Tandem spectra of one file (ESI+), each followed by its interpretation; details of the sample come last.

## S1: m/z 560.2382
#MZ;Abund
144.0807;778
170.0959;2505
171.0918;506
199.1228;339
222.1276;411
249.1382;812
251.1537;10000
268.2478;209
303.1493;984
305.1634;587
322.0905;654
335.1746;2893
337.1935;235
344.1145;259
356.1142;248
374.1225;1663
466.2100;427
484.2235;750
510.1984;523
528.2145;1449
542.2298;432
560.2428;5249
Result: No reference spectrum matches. Formula candidates: C29H34ClF3N5O+ (score 0.74, explains 96%). Top candidate: [M+H]+ of C29H33ClF3N5O. Assuming C29H34ClF3N5O+: fragments: 542.2298 C29H32ClF3N5+, 528.2145 C28H30ClF3N5+, 335.1746 C18H27ClF3+, 303.1493 C20H19N2O+, 251.1537 C17H19N2+, 249.1382 C17H17N2+, 170.0959 C12H12N+, 144.0807 C10H10N+. Eluted at 5.6 min.

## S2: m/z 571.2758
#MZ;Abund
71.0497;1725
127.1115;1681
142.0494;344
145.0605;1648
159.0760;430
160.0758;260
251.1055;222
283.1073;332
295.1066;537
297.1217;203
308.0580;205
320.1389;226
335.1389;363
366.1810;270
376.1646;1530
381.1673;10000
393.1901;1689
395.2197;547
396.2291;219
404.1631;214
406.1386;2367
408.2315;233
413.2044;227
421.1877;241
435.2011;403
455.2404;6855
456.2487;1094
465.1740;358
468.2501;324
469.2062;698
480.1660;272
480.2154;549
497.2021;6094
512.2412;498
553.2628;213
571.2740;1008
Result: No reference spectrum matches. Formula candidates: C29H39N4O8+ (score 0.23, explains 86%). Low-mass fragments fit 145.0605 C5H9N2O3+, 127.1115 C8H15O+. Eluted at 5.5 min.

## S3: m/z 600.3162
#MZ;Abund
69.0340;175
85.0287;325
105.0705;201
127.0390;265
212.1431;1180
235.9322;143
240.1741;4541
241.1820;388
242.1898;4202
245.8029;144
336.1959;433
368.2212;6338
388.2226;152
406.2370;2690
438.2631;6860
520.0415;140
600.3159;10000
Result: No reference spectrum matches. Formula candidates: C33H46NO9+ (score 0.77, explains 81%). Assuming C33H46NO9+: main product ions: 438.2631 C27H36NO4+, 406.2370 C26H32NO3+, 368.2212 C23H30NO3+, 336.1959 C22H26NO2+, 242.1898 C17H24N+, 240.1741 C17H22N+, 212.1431 C15H18N+, 85.0287 C4H5O2+. Mass differences fit C6H10O5 to 438.2631. Eluted at 5.5 min.

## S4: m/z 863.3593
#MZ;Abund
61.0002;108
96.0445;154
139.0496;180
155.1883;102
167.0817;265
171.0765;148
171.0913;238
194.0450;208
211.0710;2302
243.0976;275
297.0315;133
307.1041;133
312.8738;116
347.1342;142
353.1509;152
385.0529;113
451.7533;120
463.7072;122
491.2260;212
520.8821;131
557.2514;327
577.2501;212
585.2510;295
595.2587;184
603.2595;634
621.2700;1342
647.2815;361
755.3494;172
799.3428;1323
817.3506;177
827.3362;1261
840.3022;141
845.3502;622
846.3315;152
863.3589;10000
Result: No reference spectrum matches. Formula: undetermined. Mass differences fit H2O to 845.3502, 2 H2O to 827.3362, CH2O2 + H2O to 799.3428. Low-mass fragments fit 171.0913 C11H11N2+, 171.0765 C7H11N2O3+, 167.0817 C8H11N2O2+, 139.0496 C6H7N2O2+, 96.0445 C5H6NO+. Eluted at 5.4 min.

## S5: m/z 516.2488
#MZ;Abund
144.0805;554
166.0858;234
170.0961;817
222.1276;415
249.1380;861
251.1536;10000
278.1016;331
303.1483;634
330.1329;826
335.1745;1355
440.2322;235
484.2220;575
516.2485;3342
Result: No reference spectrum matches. Formula candidates: C30H34N3O5+ (score 0.44, explains 100%). Low-mass fragments fit 170.0961 C12H12N+, 144.0805 C10H10N+. Eluted at 5.5 min.

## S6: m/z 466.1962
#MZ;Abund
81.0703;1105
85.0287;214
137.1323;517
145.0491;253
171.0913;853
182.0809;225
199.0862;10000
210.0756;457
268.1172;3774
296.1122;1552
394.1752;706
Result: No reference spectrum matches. Formula candidates: C25H28N3O6+ (score 0.17, explains 88%). Low-mass fragments fit 171.0913 C11H11N2+, 137.1323 C10H17+. Eluted at 5.3 min.

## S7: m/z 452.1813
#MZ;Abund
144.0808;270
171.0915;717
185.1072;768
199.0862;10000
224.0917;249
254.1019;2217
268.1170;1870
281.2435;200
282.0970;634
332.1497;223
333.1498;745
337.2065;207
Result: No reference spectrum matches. Formula candidates: C24H26N3O6+ (score 0.84, explains 74%). Top candidate: [M+H]+ of C24H25N3O6. Assuming C24H26N3O6+: fragment formulas: 282.0970 C13H16NO6+, 268.1170 C13H18NO5+, 254.1019 C12H16NO5+, 199.0862 C12H11N2O+, 185.1072 C12H13N2+, 171.0915 C11H11N2+. Eluted at 5.4 min.

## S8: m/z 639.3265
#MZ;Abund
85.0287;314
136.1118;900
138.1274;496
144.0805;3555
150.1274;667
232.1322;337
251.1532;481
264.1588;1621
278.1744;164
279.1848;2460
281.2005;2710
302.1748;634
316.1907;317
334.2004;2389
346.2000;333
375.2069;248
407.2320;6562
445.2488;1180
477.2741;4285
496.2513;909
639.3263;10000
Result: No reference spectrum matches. Formula candidates: C35H47N2O9+ (score 0.22, explains 93%). Mass differences fit C6H10O5 to 477.2741. Low-mass fragments fit 150.1274 C10H16N+, 144.0805 C10H10N+, 138.1274 C9H16N+, 136.1118 C9H14N+. Eluted at 5.4 min.

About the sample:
Source: Phyla scaberrima
MS platform: Orbitrap Fusion
Study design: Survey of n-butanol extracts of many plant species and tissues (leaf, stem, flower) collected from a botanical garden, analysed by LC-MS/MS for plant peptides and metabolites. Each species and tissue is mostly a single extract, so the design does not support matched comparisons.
Setting: botanical garden, adult live plants
Material: stem
Study: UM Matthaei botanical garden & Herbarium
Keywords: Plant peptides
Repository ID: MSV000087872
